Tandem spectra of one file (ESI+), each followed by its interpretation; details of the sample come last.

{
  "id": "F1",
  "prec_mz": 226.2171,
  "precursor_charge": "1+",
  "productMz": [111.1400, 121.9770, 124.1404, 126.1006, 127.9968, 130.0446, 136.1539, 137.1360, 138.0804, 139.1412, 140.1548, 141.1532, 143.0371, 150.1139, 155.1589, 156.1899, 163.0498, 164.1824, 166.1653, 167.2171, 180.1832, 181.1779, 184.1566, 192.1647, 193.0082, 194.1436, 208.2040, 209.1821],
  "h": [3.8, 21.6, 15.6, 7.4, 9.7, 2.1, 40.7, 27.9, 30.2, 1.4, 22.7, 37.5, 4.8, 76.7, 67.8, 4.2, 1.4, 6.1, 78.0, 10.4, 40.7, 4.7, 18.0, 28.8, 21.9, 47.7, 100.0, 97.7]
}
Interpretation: Ion formula probably C14H28NO+. Much of the strong signal is not assigned to this ion. RT = 26.7 min

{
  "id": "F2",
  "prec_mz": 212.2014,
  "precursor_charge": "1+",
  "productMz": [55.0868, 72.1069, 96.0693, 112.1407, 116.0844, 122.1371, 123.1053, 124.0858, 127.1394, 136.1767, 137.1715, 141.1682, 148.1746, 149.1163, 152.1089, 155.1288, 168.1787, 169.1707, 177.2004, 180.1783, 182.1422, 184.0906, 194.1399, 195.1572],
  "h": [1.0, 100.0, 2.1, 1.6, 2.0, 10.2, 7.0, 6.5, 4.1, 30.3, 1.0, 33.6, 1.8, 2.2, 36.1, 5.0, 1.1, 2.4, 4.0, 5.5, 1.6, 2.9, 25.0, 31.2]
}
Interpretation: Ion formula probably C13H26NO+. Much of the strong signal is not assigned to this ion. RT = 26.7 min

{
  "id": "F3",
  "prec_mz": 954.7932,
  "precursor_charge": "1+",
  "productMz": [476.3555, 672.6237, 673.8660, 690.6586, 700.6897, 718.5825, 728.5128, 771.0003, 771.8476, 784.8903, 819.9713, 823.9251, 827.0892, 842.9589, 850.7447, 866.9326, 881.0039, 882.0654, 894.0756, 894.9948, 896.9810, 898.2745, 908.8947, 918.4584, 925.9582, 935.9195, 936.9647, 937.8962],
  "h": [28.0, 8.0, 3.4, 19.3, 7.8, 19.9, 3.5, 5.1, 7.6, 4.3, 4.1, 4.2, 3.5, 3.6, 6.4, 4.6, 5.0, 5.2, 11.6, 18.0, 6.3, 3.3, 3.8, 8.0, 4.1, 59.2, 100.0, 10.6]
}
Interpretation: Ion formula probably C56H109NO8P+. Another ion of the same compound would help confirm this. Much of the strong signal is not assigned to this ion. RT = 26.6 min

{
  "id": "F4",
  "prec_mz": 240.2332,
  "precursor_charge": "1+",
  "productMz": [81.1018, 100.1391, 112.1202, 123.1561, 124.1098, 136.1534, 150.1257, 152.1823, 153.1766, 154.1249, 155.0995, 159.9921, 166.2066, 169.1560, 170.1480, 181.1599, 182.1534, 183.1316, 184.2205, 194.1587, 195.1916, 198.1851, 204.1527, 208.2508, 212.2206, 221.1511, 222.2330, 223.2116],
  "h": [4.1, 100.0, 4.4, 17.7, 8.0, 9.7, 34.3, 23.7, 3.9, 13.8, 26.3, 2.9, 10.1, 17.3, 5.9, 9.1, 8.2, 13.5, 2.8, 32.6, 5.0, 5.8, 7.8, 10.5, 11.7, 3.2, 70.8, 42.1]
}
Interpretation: Ion formula probably C15H30NO+. Much of the strong signal is not assigned to this ion. RT = 26.5 min

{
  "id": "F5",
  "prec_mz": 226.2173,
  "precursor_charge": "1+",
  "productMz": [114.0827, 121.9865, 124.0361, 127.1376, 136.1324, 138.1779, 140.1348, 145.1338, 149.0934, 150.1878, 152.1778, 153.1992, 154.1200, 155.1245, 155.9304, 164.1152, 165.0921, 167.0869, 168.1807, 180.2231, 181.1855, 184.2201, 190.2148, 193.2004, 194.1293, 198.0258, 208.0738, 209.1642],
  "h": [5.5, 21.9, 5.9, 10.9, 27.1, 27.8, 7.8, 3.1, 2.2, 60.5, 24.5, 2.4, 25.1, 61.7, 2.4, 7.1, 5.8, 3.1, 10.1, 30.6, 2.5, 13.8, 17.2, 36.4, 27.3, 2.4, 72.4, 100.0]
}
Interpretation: Ion formula probably C14H28NO+. A better scan would help confirm this. Much of the strong signal is not assigned to this ion. RT = 26.5 min

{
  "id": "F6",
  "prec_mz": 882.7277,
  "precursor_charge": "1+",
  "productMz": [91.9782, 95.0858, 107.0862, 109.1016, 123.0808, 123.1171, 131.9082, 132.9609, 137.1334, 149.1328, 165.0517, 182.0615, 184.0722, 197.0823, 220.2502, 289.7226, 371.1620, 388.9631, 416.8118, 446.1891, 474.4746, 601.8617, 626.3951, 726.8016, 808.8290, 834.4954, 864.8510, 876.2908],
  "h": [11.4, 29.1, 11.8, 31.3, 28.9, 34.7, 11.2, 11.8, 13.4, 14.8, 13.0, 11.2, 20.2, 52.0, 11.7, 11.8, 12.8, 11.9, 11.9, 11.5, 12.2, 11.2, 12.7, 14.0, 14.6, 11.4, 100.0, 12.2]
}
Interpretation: By mass alone: 149.1328 C11H17+, 137.1334 C10H17+, 123.1171 C9H15+, 109.1016 C8H13+, 107.0862 C8H11+, 95.0858 C7H11+. No formula scored well. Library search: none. RT = 26.8 min

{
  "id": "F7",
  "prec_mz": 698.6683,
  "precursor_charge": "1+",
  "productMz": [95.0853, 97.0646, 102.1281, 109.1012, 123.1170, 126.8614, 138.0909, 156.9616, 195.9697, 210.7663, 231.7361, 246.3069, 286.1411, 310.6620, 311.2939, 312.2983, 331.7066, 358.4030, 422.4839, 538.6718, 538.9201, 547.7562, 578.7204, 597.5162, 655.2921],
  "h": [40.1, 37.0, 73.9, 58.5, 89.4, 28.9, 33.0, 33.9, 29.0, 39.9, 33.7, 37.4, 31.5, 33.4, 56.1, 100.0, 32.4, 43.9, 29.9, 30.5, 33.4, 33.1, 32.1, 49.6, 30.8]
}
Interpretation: Ion formula probably C43H88NO5+. RT = 26.6 min

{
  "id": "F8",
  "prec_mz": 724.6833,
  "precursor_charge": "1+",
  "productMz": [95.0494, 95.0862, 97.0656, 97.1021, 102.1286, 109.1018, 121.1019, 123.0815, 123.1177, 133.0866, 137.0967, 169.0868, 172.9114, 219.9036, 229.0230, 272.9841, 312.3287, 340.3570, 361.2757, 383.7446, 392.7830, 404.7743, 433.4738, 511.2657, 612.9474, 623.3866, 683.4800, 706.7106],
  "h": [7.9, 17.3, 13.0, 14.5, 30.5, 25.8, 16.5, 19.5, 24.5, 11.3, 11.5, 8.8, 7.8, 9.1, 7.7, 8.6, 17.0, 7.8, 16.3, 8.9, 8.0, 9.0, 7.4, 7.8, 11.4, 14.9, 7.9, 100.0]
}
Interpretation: Ion formula probably C45H90NO5+. Confidence 0.75. RT = 26.7 min.
Peak formulas, by exact mass: 95.0494 C6H7O+; 95.0862 C7H11+; 97.0656 C6H9O+; 97.1021 C7H13+; 109.1018 C8H13+; 121.1019 C9H13+; 123.0815 C8H11O+; 123.1177 C9H15+; 137.0967 C9H13O+; 169.0868 C9H13O3+; 312.3287 C20H42NO+; 340.3570 C22H46NO+; 361.2757 C23H37O3+

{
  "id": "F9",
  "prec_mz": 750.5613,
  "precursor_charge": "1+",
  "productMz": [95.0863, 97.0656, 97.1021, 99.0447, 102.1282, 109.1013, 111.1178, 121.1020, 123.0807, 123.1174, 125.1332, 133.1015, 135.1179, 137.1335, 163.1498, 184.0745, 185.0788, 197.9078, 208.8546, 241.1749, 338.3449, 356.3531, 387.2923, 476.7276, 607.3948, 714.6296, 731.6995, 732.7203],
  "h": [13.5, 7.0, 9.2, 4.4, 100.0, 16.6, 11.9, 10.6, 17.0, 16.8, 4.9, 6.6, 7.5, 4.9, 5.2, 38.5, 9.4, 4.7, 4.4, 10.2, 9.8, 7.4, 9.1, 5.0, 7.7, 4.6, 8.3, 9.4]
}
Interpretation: By mass alone: 163.1498 C12H19+, 135.1179 C10H15+, 133.1015 C10H13+, 123.1174 C9H15+, 121.1020 C9H13+, 111.1178 C8H15+, 109.1013 C8H13+, 102.1282 C6H16N+, 97.1021 C7H13+, 97.0656 C6H9O+, 95.0863 C7H11+. No formula scored well. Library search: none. RT = 26.7 min

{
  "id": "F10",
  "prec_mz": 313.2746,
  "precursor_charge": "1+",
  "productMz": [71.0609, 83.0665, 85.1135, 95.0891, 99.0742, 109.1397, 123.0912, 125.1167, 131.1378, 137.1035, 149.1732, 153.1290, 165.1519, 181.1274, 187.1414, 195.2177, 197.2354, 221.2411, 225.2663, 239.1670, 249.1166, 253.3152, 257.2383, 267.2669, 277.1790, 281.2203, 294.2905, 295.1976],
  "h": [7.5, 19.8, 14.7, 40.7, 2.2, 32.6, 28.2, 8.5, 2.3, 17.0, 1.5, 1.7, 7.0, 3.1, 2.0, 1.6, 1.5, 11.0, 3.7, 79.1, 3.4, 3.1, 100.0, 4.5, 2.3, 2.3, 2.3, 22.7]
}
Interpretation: Ion formula probably C19H37O3+. Much of the strong signal is not assigned to this ion. RT = 26.6 min

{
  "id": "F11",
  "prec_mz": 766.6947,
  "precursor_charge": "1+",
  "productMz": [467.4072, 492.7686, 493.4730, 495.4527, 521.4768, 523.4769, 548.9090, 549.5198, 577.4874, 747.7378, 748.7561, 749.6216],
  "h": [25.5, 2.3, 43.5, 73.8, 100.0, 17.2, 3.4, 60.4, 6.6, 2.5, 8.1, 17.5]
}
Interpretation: Ion formula probably C47H92NO6+. A better scan would help confirm this. RT = 26.7 min

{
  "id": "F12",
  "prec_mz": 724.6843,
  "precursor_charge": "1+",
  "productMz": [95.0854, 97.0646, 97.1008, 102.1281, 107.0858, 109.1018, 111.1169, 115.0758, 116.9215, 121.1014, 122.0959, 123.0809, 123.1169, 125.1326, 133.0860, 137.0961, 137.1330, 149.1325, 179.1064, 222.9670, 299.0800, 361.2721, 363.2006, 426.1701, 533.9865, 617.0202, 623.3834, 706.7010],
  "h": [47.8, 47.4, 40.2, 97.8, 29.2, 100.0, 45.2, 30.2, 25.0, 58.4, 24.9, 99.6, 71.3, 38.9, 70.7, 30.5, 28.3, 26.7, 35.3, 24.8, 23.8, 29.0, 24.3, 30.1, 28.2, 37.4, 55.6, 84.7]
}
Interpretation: Ion formula probably C45H90NO5+. Class: Glycerolipids. Confidence 0.75. RT = 26.5 min.
Peak formulas, by exact mass: 95.0854 C7H11+; 97.0646 C6H9O+; 97.1008 C7H13+; 107.0858 C8H11+; 109.1018 C8H13+; 111.1169 C8H15+; 115.0758 C6H11O2+; 121.1014 C9H13+; 123.0809 C8H11O+; 123.1169 C9H15+; 125.1326 C9H17+; 137.0961 C9H13O+; 137.1330 C10H17+; 149.1325 C11H17+; 179.1064 C11H15O2+

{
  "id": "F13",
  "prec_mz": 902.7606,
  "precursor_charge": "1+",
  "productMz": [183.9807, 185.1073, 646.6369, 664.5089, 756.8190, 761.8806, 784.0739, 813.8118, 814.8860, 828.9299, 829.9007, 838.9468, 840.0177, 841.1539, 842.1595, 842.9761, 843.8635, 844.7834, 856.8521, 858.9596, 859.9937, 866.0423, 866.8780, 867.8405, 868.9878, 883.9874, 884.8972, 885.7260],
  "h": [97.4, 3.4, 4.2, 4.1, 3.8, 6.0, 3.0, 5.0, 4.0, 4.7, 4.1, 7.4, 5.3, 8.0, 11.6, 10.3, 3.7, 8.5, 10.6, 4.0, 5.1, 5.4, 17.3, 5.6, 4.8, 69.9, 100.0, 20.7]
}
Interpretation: Ion formula probably C52H105NO8P+. A better scan would help confirm this. RT = 26.7 min

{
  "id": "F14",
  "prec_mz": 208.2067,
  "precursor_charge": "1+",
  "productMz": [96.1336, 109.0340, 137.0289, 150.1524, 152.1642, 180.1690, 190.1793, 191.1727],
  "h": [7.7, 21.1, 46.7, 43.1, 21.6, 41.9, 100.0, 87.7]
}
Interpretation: Ion formula probably C14H26N+. Much of the strong signal is not assigned to this ion. RT = 26.8 min

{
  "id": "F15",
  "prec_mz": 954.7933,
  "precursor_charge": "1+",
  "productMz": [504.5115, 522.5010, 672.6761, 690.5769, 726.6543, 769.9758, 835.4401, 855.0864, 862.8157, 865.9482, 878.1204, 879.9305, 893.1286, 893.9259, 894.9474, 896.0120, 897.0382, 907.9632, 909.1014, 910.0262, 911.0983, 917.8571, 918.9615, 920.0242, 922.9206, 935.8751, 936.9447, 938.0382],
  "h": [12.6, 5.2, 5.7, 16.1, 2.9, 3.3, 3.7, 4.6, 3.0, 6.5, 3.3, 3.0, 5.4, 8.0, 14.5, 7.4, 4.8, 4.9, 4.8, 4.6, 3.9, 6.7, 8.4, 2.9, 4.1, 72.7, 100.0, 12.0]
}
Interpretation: Ion formula probably C56H109NO8P+. Another ion of the same compound would help confirm this. Much of the strong signal is not assigned to this ion. RT = 26.5 min

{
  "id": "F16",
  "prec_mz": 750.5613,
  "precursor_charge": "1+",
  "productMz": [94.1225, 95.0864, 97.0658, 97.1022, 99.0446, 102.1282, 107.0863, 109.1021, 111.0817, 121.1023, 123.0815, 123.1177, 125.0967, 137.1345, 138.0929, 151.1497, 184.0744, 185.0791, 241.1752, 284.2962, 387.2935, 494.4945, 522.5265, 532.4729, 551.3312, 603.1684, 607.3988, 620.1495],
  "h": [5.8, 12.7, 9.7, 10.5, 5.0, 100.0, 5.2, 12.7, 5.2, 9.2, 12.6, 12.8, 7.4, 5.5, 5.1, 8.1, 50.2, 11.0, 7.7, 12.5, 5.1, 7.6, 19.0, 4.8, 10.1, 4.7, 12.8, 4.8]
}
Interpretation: By mass alone: 123.1177 C9H15+, 123.0815 C8H11O+, 121.1023 C9H13+, 111.0817 C7H11O+, 109.1021 C8H13+, 107.0863 C8H11+, 102.1282 C6H16N+, 97.1022 C7H13+, 97.0658 C6H9O+, 95.0864 C7H11+. No formula scored well. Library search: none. RT = 26.4 min

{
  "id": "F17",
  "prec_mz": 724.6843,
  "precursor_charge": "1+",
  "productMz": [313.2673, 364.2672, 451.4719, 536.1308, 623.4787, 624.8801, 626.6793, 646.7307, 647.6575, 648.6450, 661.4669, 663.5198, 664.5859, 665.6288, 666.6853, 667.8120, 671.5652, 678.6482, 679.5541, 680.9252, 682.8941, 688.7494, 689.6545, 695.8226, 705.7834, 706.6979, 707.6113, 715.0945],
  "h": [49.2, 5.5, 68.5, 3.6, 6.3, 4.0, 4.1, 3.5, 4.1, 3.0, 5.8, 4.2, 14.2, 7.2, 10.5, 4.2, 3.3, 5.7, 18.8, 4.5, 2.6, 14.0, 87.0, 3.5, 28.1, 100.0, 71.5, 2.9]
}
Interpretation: Ion formula probably C45H90NO5+. RT = 26.5 min

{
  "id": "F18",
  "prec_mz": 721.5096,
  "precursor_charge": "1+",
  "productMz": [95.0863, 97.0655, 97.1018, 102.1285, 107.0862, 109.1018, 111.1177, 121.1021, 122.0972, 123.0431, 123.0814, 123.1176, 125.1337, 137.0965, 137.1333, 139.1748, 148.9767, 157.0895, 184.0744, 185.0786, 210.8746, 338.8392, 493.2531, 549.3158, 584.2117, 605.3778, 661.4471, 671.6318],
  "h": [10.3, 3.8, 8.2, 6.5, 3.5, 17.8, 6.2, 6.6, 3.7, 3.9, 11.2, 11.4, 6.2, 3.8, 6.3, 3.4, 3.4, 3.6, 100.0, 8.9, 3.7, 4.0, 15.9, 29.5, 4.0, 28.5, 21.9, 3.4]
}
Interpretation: By mass alone: 137.1333 C10H17+, 125.1337 C9H17+, 123.1176 C9H15+, 123.0814 C8H11O+, 121.1021 C9H13+, 111.1177 C8H15+, 109.1018 C8H13+, 102.1285 C6H16N+, 97.1018 C7H13+, 95.0863 C7H11+. No formula scored well. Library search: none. RT = 26.6 min

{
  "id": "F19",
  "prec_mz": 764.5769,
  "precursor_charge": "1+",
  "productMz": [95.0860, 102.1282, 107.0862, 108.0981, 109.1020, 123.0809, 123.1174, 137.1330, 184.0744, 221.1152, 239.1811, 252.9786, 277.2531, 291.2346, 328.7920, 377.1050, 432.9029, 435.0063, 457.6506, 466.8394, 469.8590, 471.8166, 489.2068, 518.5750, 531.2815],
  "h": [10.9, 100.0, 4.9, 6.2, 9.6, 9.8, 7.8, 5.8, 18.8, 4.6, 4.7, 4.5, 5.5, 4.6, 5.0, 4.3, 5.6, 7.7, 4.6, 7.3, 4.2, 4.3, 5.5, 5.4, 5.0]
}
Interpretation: By mass alone: 137.1330 C10H17+, 123.1174 C9H15+, 109.1020 C8H13+, 102.1282 C6H16N+, 95.0860 C7H11+. No formula scored well. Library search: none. RT = 26.7 min

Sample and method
Sample origin: Homo sapiens
MS platform: LTQ Orbitrap Velos
Treatment: mock infection
Time: 24 h
Material: cells
Strain: HEK293T-ACE2
Study: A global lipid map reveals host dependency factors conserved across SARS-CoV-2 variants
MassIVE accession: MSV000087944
